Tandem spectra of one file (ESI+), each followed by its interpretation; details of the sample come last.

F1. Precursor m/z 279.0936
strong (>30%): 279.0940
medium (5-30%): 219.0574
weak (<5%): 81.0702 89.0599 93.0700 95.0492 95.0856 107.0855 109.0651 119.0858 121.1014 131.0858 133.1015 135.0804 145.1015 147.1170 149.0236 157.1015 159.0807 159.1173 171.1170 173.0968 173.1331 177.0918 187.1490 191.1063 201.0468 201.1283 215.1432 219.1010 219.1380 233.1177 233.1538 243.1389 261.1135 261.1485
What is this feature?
The ion is C18H16OP+. It comes off at 8.1 min.

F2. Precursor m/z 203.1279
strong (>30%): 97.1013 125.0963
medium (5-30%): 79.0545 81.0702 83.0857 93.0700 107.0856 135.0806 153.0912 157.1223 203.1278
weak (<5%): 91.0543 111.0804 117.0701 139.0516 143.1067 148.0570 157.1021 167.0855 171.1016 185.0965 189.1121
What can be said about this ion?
[M+H]+ of C10H18O4; a weak lead is COC(=O)CCCCCCCC(=O)O or something close to it. Estimated probability 0.51. It comes off at 8.1 min.
Peak assignments: 203.1278 precursor | 157.1223 C9H17O2+ (loss of CH2O2) | 153.0912 C9H13O2+ (loss of CH6O2) | 135.0806 C9H11O+ (loss of CH8O3) | 125.0963 C8H13O+ (loss of C2H6O3) | 107.0856 C8H11+ (loss of C2H8O4) | 97.1013 C7H13+ | 93.0700 C7H9+ | 83.0857 C6H11+ | 81.0702 C6H9+ | 79.0545 C6H7+
Possible structures for C10H18O4 [M+H]+ (probability): COC(=O)CCCCCCCC(=O)O (0.38) | Sebacic acid, O=C(O)CCCCCCCCC(=O)O (0.09) | not listed (0.53)

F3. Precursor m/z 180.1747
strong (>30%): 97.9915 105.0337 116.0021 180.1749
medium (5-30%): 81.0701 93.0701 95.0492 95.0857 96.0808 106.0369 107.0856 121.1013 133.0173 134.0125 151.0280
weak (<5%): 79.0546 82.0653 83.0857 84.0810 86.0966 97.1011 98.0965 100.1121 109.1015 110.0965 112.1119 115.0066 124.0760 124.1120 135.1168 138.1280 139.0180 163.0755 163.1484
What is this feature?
Best ion formula, uncertain: C12H22N+. A better scan would help confirm this. Much of the strong signal is not assigned to this ion. It comes off at 8.2 min.

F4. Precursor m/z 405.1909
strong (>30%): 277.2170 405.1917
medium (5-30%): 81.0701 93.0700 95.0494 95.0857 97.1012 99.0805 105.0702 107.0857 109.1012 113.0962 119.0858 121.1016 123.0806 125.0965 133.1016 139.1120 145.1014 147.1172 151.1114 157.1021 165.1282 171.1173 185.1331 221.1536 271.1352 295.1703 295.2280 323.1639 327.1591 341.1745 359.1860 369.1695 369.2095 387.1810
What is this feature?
Ion C22H29O7+, likely [M+H]+ of C22H28O7; structure open. Estimated probability 0.76. It comes off at 8.3 min.
Peak assignments: 405.1917 precursor | 387.1810 C22H27O6+ (loss of H2O) | 369.1695 C22H25O5+ (loss of 2 H2O) | 359.1860 C21H27O5+ (loss of CH2O2) | 341.1745 C21H25O4+ (loss of CH2O2 + H2O) | 327.1591 C20H23O4+ (loss of C2H6O3) | 323.1639 C21H23O3+ (loss of CH6O4) | 295.1703 C20H23O2+ | 221.1536 C14H21O2+ | 185.1331 C14H17+ | 171.1173 C13H15+ | 165.1282 C11H17O+ | 157.1021 C12H13+ | 151.1114 C10H15O+ | 147.1172 C11H15+ | 145.1014 C11H13+ | 139.1120 C9H15O+ | 133.1016 C10H13+ | 125.0965 C8H13O+ | 123.0806 C8H11O+ | 121.1016 C9H13+ | 119.0858 C9H11+ | 113.0962 C7H13O+ | 109.1012 C8H13+ | 107.0857 C8H11+ | 105.0702 C8H9+ | 99.0805 C6H11O+ | 97.1012 C7H13+ | 95.0857 C7H11+ | 95.0494 C6H7O+ | 93.0700 C7H9+ | 81.0701 C6H9+

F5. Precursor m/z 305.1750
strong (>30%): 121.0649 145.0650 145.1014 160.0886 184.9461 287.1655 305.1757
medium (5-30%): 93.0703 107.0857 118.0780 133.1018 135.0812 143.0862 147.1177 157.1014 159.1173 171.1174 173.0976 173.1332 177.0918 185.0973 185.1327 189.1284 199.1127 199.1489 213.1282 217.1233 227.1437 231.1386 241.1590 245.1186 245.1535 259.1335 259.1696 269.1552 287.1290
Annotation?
The ion is C18H25O4+. Estimated probability 0.99. It comes off at 8.3 min.
Peak assignments: 305.1757 precursor | 259.1696 C17H23O2+ (loss of CH2O2) | 259.1335 C16H19O3+ (loss of C2H6O) | 245.1535 C16H21O2+ (loss of C2H4O2) | 241.1590 C17H21O+ (loss of CH2O2 + H2O) | 231.1386 C15H19O2+ (loss of C3H6O2) | 227.1437 C16H19O+ (loss of C2H6O3) | 217.1233 C14H17O2+ (loss of C4H8O2) | 213.1282 C15H17O+ (loss of C3H8O3) | 199.1489 C15H19+ | 199.1127 C14H15O+ | 189.1284 C13H17O+ | 185.1327 C14H17+ | 177.0918 C11H13O2+ | 173.1332 C13H17+ | 171.1174 C13H15+ | 160.0886 C11H12O+• | 159.1173 C12H15+ | 157.1014 C12H13+ | 147.1177 C11H15+ | 145.1014 C11H13+ | 145.0650 C10H9O+ | 143.0862 C11H11+ | 135.0812 C9H11O+ | 133.1018 C10H13+ | 121.0649 C8H9O+ | 118.0780 C9H10+• | 107.0857 C8H11+ | 93.0703 C7H9+

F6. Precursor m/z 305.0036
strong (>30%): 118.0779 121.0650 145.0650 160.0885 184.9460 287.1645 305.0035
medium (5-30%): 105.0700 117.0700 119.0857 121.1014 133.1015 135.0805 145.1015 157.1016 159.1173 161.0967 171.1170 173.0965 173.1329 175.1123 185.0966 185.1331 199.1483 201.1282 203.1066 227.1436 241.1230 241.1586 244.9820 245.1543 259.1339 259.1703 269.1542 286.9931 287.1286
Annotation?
Precursor loses H2O to 286.9931. Formula: undetermined. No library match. It comes off at 8.4 min.

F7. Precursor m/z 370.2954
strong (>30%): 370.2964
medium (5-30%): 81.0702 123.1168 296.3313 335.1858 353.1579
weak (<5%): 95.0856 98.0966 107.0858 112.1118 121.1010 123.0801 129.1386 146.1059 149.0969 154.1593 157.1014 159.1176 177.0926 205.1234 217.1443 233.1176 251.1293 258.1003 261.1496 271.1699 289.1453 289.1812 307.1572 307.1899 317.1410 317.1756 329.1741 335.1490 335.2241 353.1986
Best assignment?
The ion is C21H40NO4+. It comes off at 8.5 min.

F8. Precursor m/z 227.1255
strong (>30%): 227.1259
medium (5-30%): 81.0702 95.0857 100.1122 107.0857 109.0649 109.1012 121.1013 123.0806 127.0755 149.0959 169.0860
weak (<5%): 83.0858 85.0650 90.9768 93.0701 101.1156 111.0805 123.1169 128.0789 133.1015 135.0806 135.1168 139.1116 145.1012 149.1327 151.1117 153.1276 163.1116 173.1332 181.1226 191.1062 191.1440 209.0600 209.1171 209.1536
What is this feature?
Best ion formula, uncertain: C10H20NaO4+. Estimated probability 0.64. It comes off at 8.5 min.
Peak assignments: 227.1259 precursor | 153.1276 C10H17O+ (loss of H3NaO3) | 151.1117 C10H15O+ (loss of H5NaO3) | 149.0959 C10H13O+ (loss of H7NaO3) | 139.1116 C9H15O+ (loss of CH5NaO3) | 135.1168 C10H15+ (loss of H5NaO4) | 135.0806 C9H11O+ (loss of CH9NaO3) | 133.1015 C10H13+ (loss of H7NaO4) | 127.0755 C7H11O2+ | 123.1169 C9H15+ | 123.0806 C8H11O+ | 121.1013 C9H13+ | 111.0805 C7H11O+ | 109.1012 C8H13+ | 109.0649 C7H9O+ | 107.0857 C8H11+ | 95.0857 C7H11+ | 93.0701 C7H9+ | 85.0650 C5H9O+ | 83.0858 C6H11+ | 81.0702 C6H9+

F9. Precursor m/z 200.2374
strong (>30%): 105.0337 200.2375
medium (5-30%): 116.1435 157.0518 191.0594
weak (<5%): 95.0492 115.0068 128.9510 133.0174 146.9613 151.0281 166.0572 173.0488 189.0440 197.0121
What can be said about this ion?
Best ion formula, uncertain: C13H30N+. The call may need more than this one scan. It comes off at 8.5 min.

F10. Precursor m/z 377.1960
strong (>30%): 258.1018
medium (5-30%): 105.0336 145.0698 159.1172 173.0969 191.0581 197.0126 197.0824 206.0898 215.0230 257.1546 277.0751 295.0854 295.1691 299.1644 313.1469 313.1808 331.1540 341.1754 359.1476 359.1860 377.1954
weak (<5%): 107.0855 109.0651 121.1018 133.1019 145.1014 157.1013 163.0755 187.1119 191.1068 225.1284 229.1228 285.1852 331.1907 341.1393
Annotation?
The ion is C21H29O6+. A better scan would help confirm this. It comes off at 8.6 min.

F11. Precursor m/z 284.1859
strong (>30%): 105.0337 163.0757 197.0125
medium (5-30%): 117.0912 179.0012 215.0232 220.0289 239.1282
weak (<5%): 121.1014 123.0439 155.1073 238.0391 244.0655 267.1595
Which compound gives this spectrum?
Ion C15H26NO4+, likely [M+NH4]+ of C15H22O4; structure open. Much of the strong signal is not assigned to this ion. It comes off at 8.7 min.

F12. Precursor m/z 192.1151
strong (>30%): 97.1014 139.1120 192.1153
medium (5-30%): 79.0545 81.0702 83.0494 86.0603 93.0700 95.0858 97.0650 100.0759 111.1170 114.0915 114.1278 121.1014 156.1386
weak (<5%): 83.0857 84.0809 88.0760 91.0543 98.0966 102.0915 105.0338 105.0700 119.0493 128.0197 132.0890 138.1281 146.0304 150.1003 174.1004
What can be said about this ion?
Ion C9H19ClNO+, likely [M+H]+ of C9H18ClNO; structure open. Estimated probability 0.78. It comes off at 8.7 min.
Peak assignments: 192.1153 precursor | 156.1386 C9H18NO+ (loss of HCl) | 114.1278 C7H16N+ (loss of C2H3ClO) | 114.0915 C6H12NO+ (loss of C3H7Cl) | 111.1170 C8H15+ (loss of CH4ClNO) | 100.0759 C5H10NO+ (loss of C4H9Cl) | 97.1014 C7H13+ (loss of C2H6ClNO) | 97.0650 C6H9O+ (loss of C3H10ClN) | 95.0858 C7H11+ (loss of C2H8ClNO) | 93.0700 C7H9+ (loss of C2H10ClNO) | 88.0760 C4H10NO+ | 86.0603 C4H8NO+ | 83.0494 C5H7O+ | 81.0702 C6H9+ | 79.0545 C6H7+
Possible structures for C9H18ClNO [M+H]+ (probability): 9-chlorononanamide, NC(=O)CCCCCCCCCl (0.44) | not listed (0.56)

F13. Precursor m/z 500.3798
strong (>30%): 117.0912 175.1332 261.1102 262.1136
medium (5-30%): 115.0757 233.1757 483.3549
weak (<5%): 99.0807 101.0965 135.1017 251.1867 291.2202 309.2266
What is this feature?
Likely PPG (8), CC(O)COC(C)COC(C)COC(C)COC(C)COC(C)COC(C)COC(C)CO (C24H50O9, [M+NH4]+). Class: Organooxygen compounds. Estimated probability 0.74. It comes off at 8.7 min.
Peak assignments: 233.1757 C12H25O4+ | 175.1332 C9H19O3+ | 117.0912 C6H13O2+ | 115.0757 C6H11O2+ | 101.0965 C6H13O+ | 99.0807 C6H11O+
Possible structures for C24H50O9 [M+NH4]+ (probability): PPG (8), CC(O)COC(C)COC(C)COC(C)COC(C)COC(C)COC(C)COC(C)CO (0.74) | OCCCOCCCOCCCOCCCOCCCOCCCOCCCOCCCO (0.05) | CC(O)COC(C)COC(C)COC(C)COCC(C)OCC(C)OCC(C)OCC(C)O (0.04) | not listed (0.17)

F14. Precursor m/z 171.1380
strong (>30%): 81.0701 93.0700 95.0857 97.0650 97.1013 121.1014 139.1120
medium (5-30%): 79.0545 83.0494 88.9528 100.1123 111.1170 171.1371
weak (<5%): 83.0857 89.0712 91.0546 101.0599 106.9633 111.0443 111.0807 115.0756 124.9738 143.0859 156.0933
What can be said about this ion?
A weak lead: FA 9:1 methyl ester, C10H18O2, [M+H]+. Estimated probability 0.56. It comes off at 8.7 min.
Peak assignments: 171.1371 precursor | 139.1120 C9H15O+ (loss of CH4O) | 121.1014 C9H13+ (loss of CH6O2) | 111.1170 C8H15+ (loss of C2H4O2) | 97.1013 C7H13+ (loss of C3H6O2) | 97.0650 C6H9O+ (loss of C4H10O) | 95.0857 C7H11+ (loss of C3H8O2) | 93.0700 C7H9+ (loss of C3H10O2) | 83.0857 C6H11+ (loss of C4H8O2) | 83.0494 C5H7O+ (loss of C5H12O) | 81.0701 C6H9+ (loss of C4H10O2) | 79.0545 C6H7+ (loss of C4H12O2)

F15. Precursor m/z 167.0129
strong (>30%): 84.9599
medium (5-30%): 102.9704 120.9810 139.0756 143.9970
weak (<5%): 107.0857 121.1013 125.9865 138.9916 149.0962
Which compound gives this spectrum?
Reads as inorganic or metal-containing ion. Estimated probability 0.80. It comes off at 8.7 min.

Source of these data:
Source given for the study: environmental samples
Acquired on: Q Exactive
Preparation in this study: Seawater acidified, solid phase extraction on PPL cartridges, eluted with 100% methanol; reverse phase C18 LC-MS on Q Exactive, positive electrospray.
Extract: solid phase extraction (PPL), methanol
Method: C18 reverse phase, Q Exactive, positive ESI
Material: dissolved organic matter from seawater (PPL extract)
Dataset: Lab ETNP 2017 and 2018
Keywords: DOM, marine metabolomes
MassIVE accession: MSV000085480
